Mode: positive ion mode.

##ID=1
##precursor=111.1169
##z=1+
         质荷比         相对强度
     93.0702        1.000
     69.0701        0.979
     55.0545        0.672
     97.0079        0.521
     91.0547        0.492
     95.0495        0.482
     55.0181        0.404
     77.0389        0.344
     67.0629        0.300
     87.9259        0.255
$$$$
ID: The ion is C8H15+. Much of the strong signal is not assigned to this ion. The spectrum may be mixed. RT = 2.9 min Collision energy 35.

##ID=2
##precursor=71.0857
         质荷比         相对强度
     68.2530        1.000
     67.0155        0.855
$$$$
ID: Best ion formula, uncertain: C5H11+. Possibly formed in the source. Much of the strong signal is not assigned to this ion. RT = 2.7 min Collision energy 35.

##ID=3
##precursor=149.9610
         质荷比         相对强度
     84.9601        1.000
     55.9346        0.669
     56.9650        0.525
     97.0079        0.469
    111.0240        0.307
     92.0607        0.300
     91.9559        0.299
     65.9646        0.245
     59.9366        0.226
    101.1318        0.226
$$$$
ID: Reads as inorganic or metal-containing ion. Confidence 0.80. RT = 2.8 min Collision energy 35.

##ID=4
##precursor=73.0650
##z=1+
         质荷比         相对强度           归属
     55.0546        1.000      C4H7+
     73.0651        0.477 C4H9O+ (precursor)
     61.8697        0.107
     52.4908        0.102
     56.2256        0.096
$$$$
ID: The ion is C4H9O+. A better scan would help confirm this. Confidence 0.98. RT = 2.8 min Collision energy 35.
Structure candidates for C4H8O [M+H]+, most likely first: 2-methylpropanal, CC(C)C=O (0.30) | Butanone, CCC(C)=O (0.10) | Butanal, CCCC=O (0.07) | something else (0.53)

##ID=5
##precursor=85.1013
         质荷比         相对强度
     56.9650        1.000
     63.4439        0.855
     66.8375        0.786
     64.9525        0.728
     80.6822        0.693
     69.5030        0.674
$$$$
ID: Best ion formula, uncertain: C6H13+. A better scan would help confirm this. Much of the strong signal is not assigned to this ion. The spectrum may be mixed. RT = 2.8 min Collision energy 35.

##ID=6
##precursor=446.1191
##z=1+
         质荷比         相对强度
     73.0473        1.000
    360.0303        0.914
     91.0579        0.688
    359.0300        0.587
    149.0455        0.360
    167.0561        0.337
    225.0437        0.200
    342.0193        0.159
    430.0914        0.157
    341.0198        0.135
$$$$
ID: Reads as siloxane background ion. Confidence 0.95. RT = 2.7 min Collision energy 35.

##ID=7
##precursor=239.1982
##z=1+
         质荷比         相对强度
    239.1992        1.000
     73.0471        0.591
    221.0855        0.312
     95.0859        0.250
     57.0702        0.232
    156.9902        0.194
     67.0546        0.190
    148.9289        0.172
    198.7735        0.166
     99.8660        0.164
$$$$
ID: Reads as siloxane background ion. A better scan would help confirm this. Confidence 0.93. RT = 2.7 min Collision energy 35.

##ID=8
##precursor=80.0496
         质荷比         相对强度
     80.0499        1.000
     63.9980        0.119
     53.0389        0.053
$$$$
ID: Best ion formula, uncertain: C5H6N+. Possibly formed in the source. RT = 2.7 min Collision energy 35.

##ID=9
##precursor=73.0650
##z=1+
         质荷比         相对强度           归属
     55.0546        1.000      C4H7+
     73.0652        0.560 C4H9O+ (precursor)
     61.7773        0.121
     50.2703        0.112
     61.0018        0.110
     62.7781        0.104
$$$$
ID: The ion is C4H9O+. A better scan would help confirm this. Confidence 0.97. RT = 2.6 min Collision energy 35.
Structure candidates for C4H8O [M+H]+, most likely first: 2-methylpropanal, CC(C)C=O (0.13) | Butanone, CCC(C)=O (0.07) | Butanal, CCCC=O (0.03) | something else (0.77)

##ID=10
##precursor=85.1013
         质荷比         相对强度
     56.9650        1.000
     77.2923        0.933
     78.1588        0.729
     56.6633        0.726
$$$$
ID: Best ion formula, uncertain: C6H13+. A better scan would help confirm this. Much of the strong signal is not assigned to this ion. The spectrum may be mixed. RT = 2.7 min Collision energy 35.

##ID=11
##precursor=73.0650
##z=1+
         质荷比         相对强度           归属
     55.0546        1.000      C4H7+
     73.0650        0.433 C4H9O+ (precursor)
     70.7745        0.095
     59.4716        0.095
$$$$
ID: Likely formula C4H8O ([M+H]+, ion C4H9O+). Class: Organooxygen compounds. A better scan would help confirm this. Confidence 0.88. RT = 2.9 min Collision energy 35.
Structure candidates for C4H8O [M+H]+, most likely first: Butanone, CCC(C)=O (0.42) | 2-methylpropanal, CC(C)C=O (0.10) | something else (0.48)

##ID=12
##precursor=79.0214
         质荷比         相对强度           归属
     63.9981        1.000
     79.0217        0.848 C2H7OS+ (precursor)
     61.0109        0.256     C2H5S+
     62.9901        0.121     CH3OS+
     58.1313        0.066
$$$$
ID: [M+H]+ of C2H6OS: Dimethyl sulfoxide, C[S+](C)[O-]. Confidence 0.91. RT = 2.6 min Collision energy 35.
Structure candidates for C2H6OS [M+H]+, most likely first: Dimethyl sulfoxide, C[S+](C)[O-] (0.91) | something else (0.09)

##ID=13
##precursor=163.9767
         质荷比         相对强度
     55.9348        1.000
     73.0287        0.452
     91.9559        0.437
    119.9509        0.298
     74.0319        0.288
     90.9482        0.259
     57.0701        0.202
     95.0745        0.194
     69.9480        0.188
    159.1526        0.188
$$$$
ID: Reads as inorganic or metal-containing ion. Confidence 0.80. RT = 2.6 min Collision energy 35.

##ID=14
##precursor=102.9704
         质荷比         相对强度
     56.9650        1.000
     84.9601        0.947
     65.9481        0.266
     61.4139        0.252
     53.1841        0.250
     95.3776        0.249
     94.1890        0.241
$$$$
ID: Reads as inorganic or metal-containing ion. A better scan would help confirm this. Confidence 0.78. RT = 2.8 min Collision energy 35.

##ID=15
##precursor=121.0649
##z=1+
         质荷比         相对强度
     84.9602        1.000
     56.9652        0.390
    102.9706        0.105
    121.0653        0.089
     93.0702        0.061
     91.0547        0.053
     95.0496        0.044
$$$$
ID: Best ion formula, uncertain: C8H9O+. This spectrum alone may not be enough to confirm it. Much of the strong signal is not assigned to this ion. The spectrum may be mixed. RT = 2.8 min Collision energy 35.

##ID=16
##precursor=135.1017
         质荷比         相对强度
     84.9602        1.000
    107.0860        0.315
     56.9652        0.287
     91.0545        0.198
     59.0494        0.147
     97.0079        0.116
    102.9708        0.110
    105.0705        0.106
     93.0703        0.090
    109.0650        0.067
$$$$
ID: Best ion formula, uncertain: C6H15O3+. Much of the strong signal is not assigned to this ion. The spectrum may be mixed. RT = 2.8 min Collision energy 35.

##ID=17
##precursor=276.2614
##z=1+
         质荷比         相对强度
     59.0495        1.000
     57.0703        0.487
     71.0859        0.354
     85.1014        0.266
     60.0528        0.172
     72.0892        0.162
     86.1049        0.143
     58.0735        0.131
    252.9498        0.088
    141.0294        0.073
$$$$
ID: Likely formula C16H34O3 ([M+H]+, ion C16H35O3+). The selected precursor is its M+1 isotope peak. Confidence 0.92. RT = 2.6 min Collision energy 35.

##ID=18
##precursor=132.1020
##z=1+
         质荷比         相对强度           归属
     86.0970        1.000    C5H12N+
     69.0703        0.251      C5H9+
$$$$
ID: Likely formula C6H13NO2 ([M+H]+, ion C6H14NO2+). Class: Carboxylic acids and derivatives. Confidence 0.90. RT = 2.8 min Collision energy 35.
Structure candidates for C6H13NO2 [M+H]+, most likely first: Isoleucine, CCC(C)C(N)C(=O)O (0.34) | Leucine, CC(C)CC(N)C(=O)O (0.08) | Norleucine, CCCCC(N)C(=O)O (0.06) | something else (0.52)

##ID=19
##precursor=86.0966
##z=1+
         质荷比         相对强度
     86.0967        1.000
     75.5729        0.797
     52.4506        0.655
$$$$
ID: The ion is C5H12N+. Possibly formed in the source. RT = 2.9 min Collision energy 35.

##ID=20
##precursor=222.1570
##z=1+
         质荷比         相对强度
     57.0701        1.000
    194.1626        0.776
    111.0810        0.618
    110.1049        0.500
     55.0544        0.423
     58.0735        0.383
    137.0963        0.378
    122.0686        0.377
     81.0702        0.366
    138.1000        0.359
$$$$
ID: The ion is C14H21O2+. The selected precursor is its M+1 isotope peak. RT = 2.9 min Collision energy 35.

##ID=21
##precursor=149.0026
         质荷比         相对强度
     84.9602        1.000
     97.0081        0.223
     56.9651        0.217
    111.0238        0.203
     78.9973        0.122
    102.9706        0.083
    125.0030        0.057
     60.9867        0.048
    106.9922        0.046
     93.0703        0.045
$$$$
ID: Likely calcium adduct ion: CaC5H5N2O+. Confidence 0.70. The spectrum may be mixed. RT = 2.9 min Collision energy 35.

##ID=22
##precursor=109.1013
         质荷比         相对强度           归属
     67.0546        1.000      C5H7+
    109.1014        0.367 C8H13+ (precursor)
     79.4784        0.195
$$$$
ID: Likely formula C8H14O ([M+H-H2O]+, ion C8H13+). A better scan would help confirm this. Confidence 0.74. RT = 2.9 min Collision energy 35.
Structure candidates for C8H14O [M+H-H2O]+, most likely first: Cyclooctanone, O=C1CCCCCCC1 (0.09) | something else (0.91)

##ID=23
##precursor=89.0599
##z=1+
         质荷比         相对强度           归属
     61.0288        1.000    C2H5O2+
$$$$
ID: [M+H]+ of C4H8O2; best candidate, uncertain: Ethyl acetate, CCOC(C)=O. A better scan would help confirm this. Confidence 0.54. RT = 2.9 min Collision energy 35.
Structure candidates for C4H8O2 [M+H]+, most likely first: Ethyl acetate, CCOC(C)=O (0.54) | Isopropyl formate, CC(C)OC=O (0.09) | something else (0.37)

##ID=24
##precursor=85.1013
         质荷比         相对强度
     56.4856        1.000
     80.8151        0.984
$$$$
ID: Best ion formula, uncertain: C6H13+. A better scan would help confirm this. Much of the strong signal is not assigned to this ion. The spectrum may be mixed. RT = 2.6 min Collision energy 35.

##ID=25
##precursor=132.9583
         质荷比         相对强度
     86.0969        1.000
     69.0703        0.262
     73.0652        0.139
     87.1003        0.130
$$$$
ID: No annotation. The spectrum may be mixed. RT = 2.8 min Collision energy 35.

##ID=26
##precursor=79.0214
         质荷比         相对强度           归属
     63.9981        1.000
     79.0217        0.756 C2H7OS+ (precursor)
     61.0110        0.157     C2H5S+
     61.4391        0.095
     60.9147        0.091
     67.4779        0.081
     67.2742        0.077
     74.1610        0.070
     73.3546        0.063
$$$$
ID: Tentatively Dimethyl sulfoxide, C[S+](C)[O-] or a related isomer (C2H6OS, [M+H]+). Confidence 0.52. RT = 2.7 min Collision energy 35.
Structure candidates for C2H6OS [M+H]+, most likely first: Dimethyl sulfoxide, C[S+](C)[O-] (0.48) | 2-Mercaptoethanol, OCCS (0.16) | 1-sulfanylethanol, CC(O)S (0.04) | something else (0.32)

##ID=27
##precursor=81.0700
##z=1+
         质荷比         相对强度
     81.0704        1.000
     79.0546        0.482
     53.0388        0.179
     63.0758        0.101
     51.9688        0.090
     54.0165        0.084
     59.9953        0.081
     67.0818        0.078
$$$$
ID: The ion is C6H9+. A better scan would help confirm this. RT = 2.7 min Collision energy 35.

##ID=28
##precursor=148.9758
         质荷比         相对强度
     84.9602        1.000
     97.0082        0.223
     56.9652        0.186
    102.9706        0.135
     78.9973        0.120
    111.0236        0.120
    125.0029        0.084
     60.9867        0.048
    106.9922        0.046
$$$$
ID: Reads as inorganic or metal-containing ion. A better scan would help confirm this. Confidence 0.78. The spectrum may be mixed. RT = 2.6 min Collision energy 35.

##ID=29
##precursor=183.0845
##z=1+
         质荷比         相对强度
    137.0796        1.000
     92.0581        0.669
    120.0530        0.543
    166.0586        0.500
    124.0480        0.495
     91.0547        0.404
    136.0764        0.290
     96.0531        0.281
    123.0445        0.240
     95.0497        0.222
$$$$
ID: The ion is C9H12NO3+. The selected precursor is its M+1 isotope peak. RT = 2.7 min Collision energy 35.

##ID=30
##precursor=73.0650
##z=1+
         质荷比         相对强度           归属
     55.0546        1.000      C4H7+
     73.0652        0.547 C4H9O+ (precursor)
     50.0962        0.089
     54.5199        0.087
$$$$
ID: The ion is C4H9O+. A better scan would help confirm this. Confidence 0.98. RT = 2.7 min Collision energy 35.
Structure candidates for C4H8O [M+H]+, most likely first: 2-methylpropanal, CC(C)C=O (0.33) | Butanone, CCC(C)=O (0.12) | Butanal, CCCC=O (0.09) | something else (0.46)

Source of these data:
Organism: Vibrio cholerae
Mass spectrometer: Thermo Fusion Orbitrap
Material: bacterial cells
Method: rp pos
Strain: N16961 background
Title: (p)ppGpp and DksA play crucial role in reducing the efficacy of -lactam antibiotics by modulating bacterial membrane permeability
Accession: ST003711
